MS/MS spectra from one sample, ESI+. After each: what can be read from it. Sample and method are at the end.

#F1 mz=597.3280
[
  238.0859=999 C15H12NO2+
  210.0905=564 C14H12NO+
  323.1733=321 C17H25NO5+•
  256.0958=213 C15H14NO3+
  239.0886=166
  228.0991=153 C11H16O5+•
  324.1749=120
  229.1574=90
  351.1667=79 C16H23N4O5+
  211.0933=68
]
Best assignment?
Ion formula probably C32H45N4O7+. Another ion of the same compound would help confirm this. Observed at 326 s.

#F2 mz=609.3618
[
  433.3317=999 C27H45O4+ (C6H8O6 lost)
  271.2048=814 C19H27O+
  109.1015=796 C8H13+
  269.1905=428 C19H25O+
  415.3226=335
  434.3350=318
  127.1117=247 C8H15O+
  145.1219=216 C8H17O2+
  104.1054=216
  272.2088=213
]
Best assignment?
Likely formula C33H52O10 ([M+H]+, ion C33H53O10+). Likely class: Steroids and steroid derivatives. Observed at 329 s.

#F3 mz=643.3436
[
  467.3119=999 C28H44NaO4+ (C6H8O6 lost)
  151.0753=250 C9H11O2+
  468.3169=248
  165.0937=167
  643.3419=117 precursor
  135.1179=78
  175.0798=66
  469.3192=61
  152.0802=58
  341.1173=57 C23H17O3+
]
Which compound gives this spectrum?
Likely formula C34H52O10 ([M+Na]+, ion C34H52NaO10+). Observed at 362 s.

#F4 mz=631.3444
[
  455.3145=999 C29H43O4+ (C4H9NaO6 lost)
  456.3199=306
  299.1420=220 C22H19O+
  383.3310=170 C27H43O+
  631.3442=157 precursor
  165.0915=142 C10H13O2+
  263.1349=141
  457.3158=139 C25H45O7+ (C8H7NaO3 lost)
  187.1439=128
  474.3328=125
]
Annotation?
Ion formula probably C33H52NaO10+. Observed at 328 s.

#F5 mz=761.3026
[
  299.1378=999 C17H19N2O3+
  475.1712=390 C23H27N2O9+
  300.1412=196
  476.1791=114 C23H28N2O9+•
  477.1810=28
  287.1388=26
  475.1136=22
]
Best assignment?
[M+H]+ of C39H44N4O12; a weak lead is Bilirubin glucuronide, C=CC1=C(C)C(=Cc2[nH]c(Cc3[nH]c(C=C4NC(=O)C(C)=C4C=C)c(C)c3CCC(=O)O)c(CCC(=O)OC3OC(C(=O)O)C(O)C(O)C3O)c2C)NC1=O or something close to it. Likely class: Tetrapyrroles and derivatives. Observed at 340 s.
Possible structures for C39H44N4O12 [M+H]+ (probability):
  0.23 Bilirubin glucuronide, C=CC1=C(C)C(=Cc2[nH]c(Cc3[nH]c(C=C4NC(=O)C(C)=C4C=C)c(C)c3CCC(=O)O)c(CCC(=O)OC3OC(C(=O)O)C(O)C(O)C3O)c2C)NC1=O
  0.21 mono(glucosyluronic acid)bilirubin, C=CC1=C(C)C(=Cc2[nH]c(Cc3[nH]c(C=C4NC(=O)C(C)=C4C=C)c(C)c3CCC(=O)OC3OC(C(=O)O)C(O)C(O)C3O)c(CCC(=O)O)c2C)NC1=O
  0.03 C=CC1=C(C)C(=Cc2[nH]c(Cc3[nH]c(C=C4NC(=O)C(C)=C4C=C)c(C)c3CCC(=O)O)c(CCC(=O)OC3C(O)C(O)OC(C(=O)O)C3O)c2C)NC1=O
  0.03 C=CC1=C(C)C(=Cc2[nH]c(Cc3[nH]c(C=C4NC(=O)C(C)=C4C=C)c(C)c3CCC(=O)O)c(CCC(=O)OC3C(O)OC(C(=O)O)C(O)C3O)c2C)NC1=O
  0.50 something else

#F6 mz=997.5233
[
  510.2593=999
  511.2613=276
  512.2670=162
  381.3065=140 C17H41N4O5+
  116.0688=99
  347.3105=82
  495.3087=79
  373.2044=65
  184.0695=61 C5H11N3NaO3+
  423.3360=51 C28H43N2O+
]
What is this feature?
Likely formula C26H37N3O6 ([2M+Na]+, ion C52H74N6NaO12+). Another ion of the same compound would help confirm this. Observed at 342 s.

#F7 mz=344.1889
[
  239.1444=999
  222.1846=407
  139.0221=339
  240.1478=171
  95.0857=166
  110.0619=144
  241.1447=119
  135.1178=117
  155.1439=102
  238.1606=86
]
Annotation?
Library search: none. No formula scored well. By mass alone: 95.0857 C7H11+. Observed at 325 s.

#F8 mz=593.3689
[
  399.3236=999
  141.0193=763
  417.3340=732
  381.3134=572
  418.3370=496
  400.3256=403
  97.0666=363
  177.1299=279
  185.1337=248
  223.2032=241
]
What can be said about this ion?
The ion is C33H53O9+. A better scan would help confirm this. Observed at 351 s.

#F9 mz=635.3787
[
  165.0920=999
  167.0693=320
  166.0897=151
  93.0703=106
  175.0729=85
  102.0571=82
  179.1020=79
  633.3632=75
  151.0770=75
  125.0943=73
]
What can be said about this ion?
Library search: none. No formula scored well. By mass alone: 93.0703 C7H9+. Observed at 369 s.

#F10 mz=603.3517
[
  151.0749=999 C9H11O2+
  191.1068=173 C12H15O2+
  175.0723=152
  205.1257=124
  137.1333=123 C10H17+
  165.0931=110
  291.0895=89
  219.1386=78 C14H19O2+
  152.0765=73
  141.0186=72 C6H5O4+
]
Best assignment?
Ion formula probably C34H51O9+. Observed at 360 s.

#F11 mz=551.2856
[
  151.0753=999 C9H11O2+
  191.1072=368 C12H15O2+
  217.0847=263 C13H13O3+
  175.0753=208 C11H11O2+
  291.0844=142
  247.0981=138
  177.0922=117
  152.0783=97
  192.1128=85
  193.1591=83 C13H21O+
]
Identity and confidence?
Ion formula probably C29H43O10+. A better scan would help confirm this. Observed at 344 s.

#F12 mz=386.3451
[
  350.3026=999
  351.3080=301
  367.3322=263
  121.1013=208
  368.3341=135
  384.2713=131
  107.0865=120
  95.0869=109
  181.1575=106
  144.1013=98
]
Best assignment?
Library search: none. No formula scored well. Mass differences fit H2O to 368.3341. By mass alone: 121.1013 C9H13+. Observed at 342 s.

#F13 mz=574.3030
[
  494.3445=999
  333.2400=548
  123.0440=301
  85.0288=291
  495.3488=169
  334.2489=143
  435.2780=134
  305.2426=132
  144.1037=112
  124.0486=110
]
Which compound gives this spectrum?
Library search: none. No formula scored well. By mass alone: 123.0440 C7H7O2+, 85.0288 C4H5O2+. Observed at 340 s.

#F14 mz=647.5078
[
  279.2314=999 C18H31O2+
  261.2189=286
  297.2417=256 C18H33O3+
  280.2339=164
  335.2202=140 C20H31O4+
  199.0234=117 C8H7O6+
  243.2086=110
  95.0845=98 C7H11+
  109.1017=96 C8H13+
  298.2482=73
]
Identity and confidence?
Ion formula probably C36H71O9+. Observed at 370 s.

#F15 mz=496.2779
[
  496.2795=999 precursor
  399.2264=466
  353.2199=340 C20H30N2NaO2+ (C6H9NO3 lost)
  286.1444=298 C17H20NO3+
  138.0526=157 C5H9NNaO2+
  400.2312=152
  119.0869=143
  240.1367=139
  287.1441=119
  118.0853=102 C5H12NO2+
]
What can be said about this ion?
Ion formula probably C26H39N3NaO5+. Another ion of the same compound would help confirm this. Observed at 319 s.

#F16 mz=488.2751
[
  116.0712=999 C5H10NO2+
  86.0975=399
  232.1306=222
  117.0739=82
  233.1364=51
  120.0808=36
  91.0532=32
  125.0660=28
  165.0730=24
  136.0756=23
]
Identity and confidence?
Ion formula probably C26H38N3O6+. Likely class: Carboxylic acids and derivatives. A better scan would help confirm this. Observed at 340 s.

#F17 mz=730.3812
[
  151.0755=999 C9H11O2+
  126.0226=596 C2H8NO3S+
  175.0758=335 C11H11O2+
  404.2855=314
  191.1055=295 C12H15O2+
  175.1133=286
  429.3297=236
  247.1000=211 C11H19O4S+
  416.2908=189 C26H40O4+•
  334.2010=187 C19H28NO4+
]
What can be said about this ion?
Ion formula probably C36H60NO12S+. Observed at 354 s.
Possible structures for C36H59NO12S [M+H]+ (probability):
  0.17 Cc1c(OC2OC(C(=O)O)C(O)C(O)C2O)cc2c(c1C)OC(C)(CCCC(C)CCCC(C)CCCC(C)C(=O)NCCS(=O)(=O)O)CC2 (in silico)
  0.83 something else

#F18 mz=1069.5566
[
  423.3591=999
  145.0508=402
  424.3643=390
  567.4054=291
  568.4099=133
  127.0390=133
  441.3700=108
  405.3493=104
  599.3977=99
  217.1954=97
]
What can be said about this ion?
The ion is C54H85O21+. A better scan would help confirm this. Observed at 342 s.

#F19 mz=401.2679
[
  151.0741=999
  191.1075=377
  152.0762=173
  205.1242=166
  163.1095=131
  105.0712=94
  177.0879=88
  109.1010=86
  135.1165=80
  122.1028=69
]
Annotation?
Likely formula C25H36O4 ([M+H]+, ion C25H37O4+). Observed at 361 s.

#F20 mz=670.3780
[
  494.3458=999 C28H48NO6+ (C6H8O6 lost)
  495.3513=359
  333.2437=331 C24H31N+•
  670.3805=204 precursor
  435.2793=156
  123.0454=110
  159.0950=69
  334.2455=53
  147.0462=51
  103.0387=50 C4H7O3+
]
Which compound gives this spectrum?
Likely formula C34H55NO12 ([M+H]+, ion C34H56NO12+). Observed at 326 s.
Possible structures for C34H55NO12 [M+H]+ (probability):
  0.22 C[N+](C)(C)CC(CC(=O)[O-])OC(=O)CCCCCCCCCCCCCCc1cc(O)cc(OC2OC(C(=O)O)C(O)C(O)C2O)c1 (in silico)
  0.78 something else

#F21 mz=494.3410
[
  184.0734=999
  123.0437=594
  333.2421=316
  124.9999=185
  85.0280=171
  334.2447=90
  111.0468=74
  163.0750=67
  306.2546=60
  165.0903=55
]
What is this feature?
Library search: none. No formula scored well. By mass alone: 123.0437 C7H7O2+, 85.0280 C4H5O2+. Observed at 369 s.

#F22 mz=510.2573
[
  510.2574=999 precursor
  413.1998=571
  300.1205=405 C15H19NNaO4+
  414.2102=323
  367.2051=246 C25H25N3+•
  254.1158=158 C14H17NNaO2+
  251.1372=142 C11H20N2NaO3+
  138.0533=127 C5H9NNaO2+
  415.2148=100
  177.1349=85
]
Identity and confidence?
Ion formula probably C26H37N3NaO6+. Another ion of the same compound would help confirm this. Observed at 340 s.

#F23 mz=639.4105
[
  165.0900=999 C10H13O2+
  151.0739=237
  166.0950=182
  445.3629=164
  427.3562=131 C29H47O2+
  167.0703=126 C9H11O3+
  341.1262=120
  141.0132=93
  191.1045=75
  110.1031=71
]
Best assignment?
Likely formula C35H58O10 ([M+H]+, ion C35H59O10+). A better scan would help confirm this. Observed at 366 s.

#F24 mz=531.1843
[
  179.0334=999 C9H7O4+
  299.0947=239
  180.0397=105
  197.0409=100
  135.1105=77
  148.0046=62
  199.0939=62
  116.0694=61
  529.3167=61
  300.0963=56
]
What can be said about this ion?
Ion formula probably C27H31O11+. Observed at 324 s.

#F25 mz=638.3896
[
  151.0749=999 C9H11O2+
  205.1235=366
  191.1044=278
  153.1274=250 C10H17O+
  165.0917=232 C10H13O2+
  175.0733=224
  177.0933=185
  409.3081=176 C28H41O2+
  217.0849=174 C13H13O3+
  291.0861=132 C15H15O6+
]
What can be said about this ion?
Ion formula probably C34H56NO10+. Another ion of the same compound would help confirm this. Observed at 361 s.

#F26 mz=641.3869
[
  151.0752=999 C9H11O2+
  467.3159=187
  175.0758=184 C11H11O2+
  217.0856=156 C13H13O3+
  152.0788=135
  191.1075=130
  291.0814=112
  177.0549=100 C10H9O3+
  465.2994=55
  165.0864=49
]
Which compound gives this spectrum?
Likely formula C34H56O11 ([M+H]+, ion C34H57O11+). A better scan would help confirm this. Observed at 358 s.

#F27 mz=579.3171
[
  289.1906=999 C17H25N2O2+
  176.1075=481 C11H14NO+
  317.1859=326 C18H25N2O3+
  263.1400=267
  290.1926=230
  245.1610=184 C10H21N4O3+
  116.0686=143
  273.1587=124 C16H21N2O2+
  120.0786=120
  188.1415=120
]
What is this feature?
Likely formula C32H42N4O6 ([M+H]+, ion C32H43N4O6+). Observed at 322 s.

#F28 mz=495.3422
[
  255.1709=999 C13H23N2O3+
  183.1837=266
  256.1700=190 C17H22NO+
  123.0434=158 C7H7O2+
  128.0664=139
  261.1493=139
  210.1537=128
  477.3327=127 C27H45N2O5+ (H2O lost)
  449.3392=121
  84.0806=117 C5H10N+
]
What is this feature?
Ion formula probably C27H47N2O6+. Observed at 343 s.

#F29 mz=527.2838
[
  123.0442=999 C7H7O2+
  333.2403=613
  147.0432=401 C9H7O2+
  305.2475=272 C20H33O2+
  334.2426=160
  358.2465=135
  335.2521=116
  107.0511=113
  409.2270=112
  95.0865=110
]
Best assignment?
Likely formula C27H42O10 ([M+H]+, ion C27H43O10+). A better scan would help confirm this. Observed at 351 s.
Possible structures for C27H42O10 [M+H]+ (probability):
  0.10 O=C(O)CCCCCCCCCCCCCCc1cc(O)cc(OC2OC(C(=O)O)C(O)C(O)C2O)c1 (in silico)
  0.90 something else

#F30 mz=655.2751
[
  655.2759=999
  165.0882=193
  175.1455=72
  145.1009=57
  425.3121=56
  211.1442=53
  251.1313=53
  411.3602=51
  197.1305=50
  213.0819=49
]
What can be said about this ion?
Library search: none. No formula scored well. By mass alone: 145.1009 C11H13+. Observed at 329 s.

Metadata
Organism or sample type: Mus musculus
Mass spectrometer: maXis
Run details: extract: methanol-water (7:3); material: feces; background: antibiotic treated (ampicillin, vancomycin, neomycin, metronidazole); treatment: vehicle gavage; method: C18 reverse phase, ESI positive, maXis Impact HD; health: healthy
Dataset: Antibiotic Mice All Tissue
Tags: Antibiotics, Bile Acids, Mice tissue
